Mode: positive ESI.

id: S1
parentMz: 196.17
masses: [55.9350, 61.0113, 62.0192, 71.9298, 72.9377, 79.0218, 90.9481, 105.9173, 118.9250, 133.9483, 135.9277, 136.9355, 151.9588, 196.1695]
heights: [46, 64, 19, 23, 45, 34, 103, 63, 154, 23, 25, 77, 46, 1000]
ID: No annotation. Elutes at 222 s.

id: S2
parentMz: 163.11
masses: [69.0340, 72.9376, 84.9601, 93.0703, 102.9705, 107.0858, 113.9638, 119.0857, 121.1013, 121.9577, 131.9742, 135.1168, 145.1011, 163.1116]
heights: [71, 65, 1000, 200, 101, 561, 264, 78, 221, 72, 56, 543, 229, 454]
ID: Low-mass fragments fit 145.1011 C11H13+, 135.1168 C10H15+, 119.0857 C9H11+, 107.0858 C8H11+, 93.0703 C7H9+, 69.0340 C4H5O+. Elutes at 222 s.

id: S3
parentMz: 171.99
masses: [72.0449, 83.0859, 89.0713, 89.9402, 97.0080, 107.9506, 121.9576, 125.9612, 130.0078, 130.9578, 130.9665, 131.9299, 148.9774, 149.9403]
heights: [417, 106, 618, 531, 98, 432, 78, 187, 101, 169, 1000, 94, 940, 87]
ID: Reads as inorganic or metal-containing ion. Elutes at 230 s.

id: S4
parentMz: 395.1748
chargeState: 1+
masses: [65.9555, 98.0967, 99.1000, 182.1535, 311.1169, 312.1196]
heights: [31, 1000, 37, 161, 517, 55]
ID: Low-mass fragments fit 98.0967 C6H12N+. Elutes at 223 s.

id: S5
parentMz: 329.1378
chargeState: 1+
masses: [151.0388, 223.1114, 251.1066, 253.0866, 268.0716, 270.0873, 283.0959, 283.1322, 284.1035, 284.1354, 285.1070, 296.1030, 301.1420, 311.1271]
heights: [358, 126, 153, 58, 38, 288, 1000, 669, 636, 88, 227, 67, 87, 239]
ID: Unknown. Elutes at 228 s.

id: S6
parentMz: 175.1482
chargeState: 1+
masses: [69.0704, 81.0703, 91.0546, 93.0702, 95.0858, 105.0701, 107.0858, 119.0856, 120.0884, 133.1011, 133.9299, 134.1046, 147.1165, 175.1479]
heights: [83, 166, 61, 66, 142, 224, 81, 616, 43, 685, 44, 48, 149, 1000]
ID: Low-mass fragments fit 147.1165 C11H15+, 133.1011 C10H13+, 119.0856 C9H11+, 107.0858 C8H11+, 105.0701 C8H9+, 95.0858 C7H11+, 93.0702 C7H9+, 91.0546 C7H7+, 81.0703 C6H9+, 69.0704 C5H9+. Elutes at 228 s.

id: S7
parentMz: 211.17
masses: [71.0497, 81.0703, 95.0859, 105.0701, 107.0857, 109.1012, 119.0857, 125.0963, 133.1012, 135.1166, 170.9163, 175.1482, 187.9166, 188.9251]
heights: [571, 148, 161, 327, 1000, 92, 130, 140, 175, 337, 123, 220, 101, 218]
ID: Low-mass fragments fit 135.1166 C10H15+, 125.0963 C8H13O+, 109.1012 C8H13+, 107.0857 C8H11+, 95.0859 C7H11+, 81.0703 C6H9+, 71.0497 C4H7O+. Elutes at 228 s.

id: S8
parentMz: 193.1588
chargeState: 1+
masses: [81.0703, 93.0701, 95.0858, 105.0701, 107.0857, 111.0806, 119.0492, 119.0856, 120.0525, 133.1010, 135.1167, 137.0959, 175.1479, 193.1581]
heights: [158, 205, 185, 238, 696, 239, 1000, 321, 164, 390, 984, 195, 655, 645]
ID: Low-mass fragments fit 135.1167 C10H15+, 133.1010 C10H13+, 119.0856 C9H11+, 111.0806 C7H11O+, 107.0857 C8H11+, 105.0701 C8H9+, 95.0858 C7H11+, 93.0701 C7H9+, 81.0703 C6H9+. Elutes at 228 s.

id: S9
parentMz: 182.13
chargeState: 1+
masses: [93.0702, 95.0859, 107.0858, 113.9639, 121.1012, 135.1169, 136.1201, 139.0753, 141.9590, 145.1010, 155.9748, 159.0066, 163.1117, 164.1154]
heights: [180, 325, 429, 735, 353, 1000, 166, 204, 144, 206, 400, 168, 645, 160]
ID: Low-mass fragments fit 135.1169 C10H15+, 107.0858 C8H11+, 95.0859 C7H11+, 93.0702 C7H9+. Elutes at 224 s.

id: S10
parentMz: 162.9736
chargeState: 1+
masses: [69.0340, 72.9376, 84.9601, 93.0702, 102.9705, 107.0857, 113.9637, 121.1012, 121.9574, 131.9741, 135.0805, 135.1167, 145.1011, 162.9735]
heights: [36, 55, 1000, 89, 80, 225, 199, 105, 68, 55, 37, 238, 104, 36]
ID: Reads as inorganic or metal-containing ion. Elutes at 221 s.

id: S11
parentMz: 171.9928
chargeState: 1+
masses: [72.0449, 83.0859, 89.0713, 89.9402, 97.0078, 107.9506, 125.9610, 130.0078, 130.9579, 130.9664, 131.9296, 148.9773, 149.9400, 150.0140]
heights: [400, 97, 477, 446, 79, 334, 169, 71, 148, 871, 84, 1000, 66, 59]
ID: Reads as inorganic or metal-containing ion. Elutes at 223 s.

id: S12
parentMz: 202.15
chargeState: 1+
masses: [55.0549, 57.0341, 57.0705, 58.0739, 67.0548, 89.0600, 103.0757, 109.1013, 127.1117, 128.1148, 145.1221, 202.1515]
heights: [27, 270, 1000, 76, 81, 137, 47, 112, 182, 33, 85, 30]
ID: Not annotated. Elutes at 228 s.

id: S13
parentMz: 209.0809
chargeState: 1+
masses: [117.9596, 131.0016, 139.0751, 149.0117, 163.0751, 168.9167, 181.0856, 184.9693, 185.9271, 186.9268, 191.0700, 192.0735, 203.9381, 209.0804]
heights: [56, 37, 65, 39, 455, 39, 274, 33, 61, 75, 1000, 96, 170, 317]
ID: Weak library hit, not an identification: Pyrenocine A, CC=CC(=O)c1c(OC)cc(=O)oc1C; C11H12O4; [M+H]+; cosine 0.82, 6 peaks. Elutes at 227 s.

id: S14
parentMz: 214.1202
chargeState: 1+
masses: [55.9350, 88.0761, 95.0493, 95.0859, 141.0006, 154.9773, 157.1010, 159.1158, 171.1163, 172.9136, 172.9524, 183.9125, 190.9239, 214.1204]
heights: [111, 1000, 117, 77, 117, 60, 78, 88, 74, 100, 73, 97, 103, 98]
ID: Low-mass fragments fit 95.0859 C7H11+, 95.0493 C6H7O+, 88.0761 C4H10NO+. Elutes at 224 s.

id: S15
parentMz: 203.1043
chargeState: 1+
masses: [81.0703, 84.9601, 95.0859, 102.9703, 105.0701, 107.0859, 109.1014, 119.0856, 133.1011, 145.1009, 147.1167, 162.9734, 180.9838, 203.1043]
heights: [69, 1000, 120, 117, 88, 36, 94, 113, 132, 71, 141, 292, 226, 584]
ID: Low-mass fragments fit 147.1167 C11H15+, 133.1011 C10H13+, 119.0856 C9H11+, 109.1014 C8H13+, 105.0701 C8H9+, 95.0859 C7H11+, 81.0703 C6H9+. Elutes at 221 s.

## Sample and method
Source: Euphorbiaceae
MS platform: Q-Exactive Plus
Preparation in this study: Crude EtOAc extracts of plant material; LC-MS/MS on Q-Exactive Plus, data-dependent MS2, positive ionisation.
Material: plant crude extract
Method: Q-Exactive Plus, ddMS2, positive mode
Extract: ethyl acetate
Setting: New Caledonia
Project: New Caledonian Euphorbiaceae part2
